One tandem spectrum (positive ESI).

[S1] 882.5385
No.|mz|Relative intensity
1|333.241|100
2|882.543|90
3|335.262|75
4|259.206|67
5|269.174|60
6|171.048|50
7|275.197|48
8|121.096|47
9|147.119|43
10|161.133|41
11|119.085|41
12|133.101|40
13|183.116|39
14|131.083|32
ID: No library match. Formula: undetermined. Small ions: 119.085 C9H11+. RT 9.5 min.

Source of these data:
Organism: Euphorbia lathyris
Mass spectrometer: Maxis II q-TOF
Preparation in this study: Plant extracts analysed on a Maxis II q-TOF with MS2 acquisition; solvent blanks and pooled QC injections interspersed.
Dataset: Various plant parts
